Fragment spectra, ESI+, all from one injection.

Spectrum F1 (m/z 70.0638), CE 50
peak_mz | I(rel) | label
70.0650 | 999 | C4H8N+ (precursor)
68.0494 | 8 | 
43.0541 | 10 | C3H7+ loss of HCN
41.0385 | 8 | C3H5+ loss of CH3N
Annotation: Ion formula probably C4H8N+. Retention time: 230 s.

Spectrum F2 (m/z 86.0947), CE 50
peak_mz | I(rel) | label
86.0963 | 928 | C5H12N+ (precursor)
69.0698 | 501 | C5H9+ loss of NH3
58.0651 | 46 | C3H8N+ loss of C2H4
57.0572 | 111 | 
44.0494 | 999 | C2H6N+ loss of C3H6
43.0541 | 177 | C3H7+ loss of C2H5N
42.0338 | 38 | 
41.0385 | 267 | C3H5+ loss of C2H7N
Annotation: C5H12N+; most likely C5H11N as [M+H]+. No structure assigned. Retention time: 230 s.
Structure candidates for C5H11N [M+H]+, most likely first: Piperidine, C1CCNCC1 0.11; not listed 0.89

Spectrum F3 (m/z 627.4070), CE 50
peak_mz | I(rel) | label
443.6698 | 96 | 
411.0912 | 89 | 
396.1889 | 93 | 
229.1538 | 104 | C11H21N2O3+
169.1335 | 147 | C9H17N2O+
72.0697 | 112 | 
70.0650 | 999 | C4H8N+
Annotation: Ion formula C30H55N6O8+; adduct and structure open. A better scan would help confirm this. Retention time: 231 s.
Structure candidates for C15H27N3O4 [2M+H]+, most likely first: Pro-Val-Val, CC(C)C(NC(=O)C(NC(=O)C1CCCN1)C(C)C)C(=O)O 0.30; not listed 0.70

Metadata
Instrument: Thermo Orbitrap Exploris 240
This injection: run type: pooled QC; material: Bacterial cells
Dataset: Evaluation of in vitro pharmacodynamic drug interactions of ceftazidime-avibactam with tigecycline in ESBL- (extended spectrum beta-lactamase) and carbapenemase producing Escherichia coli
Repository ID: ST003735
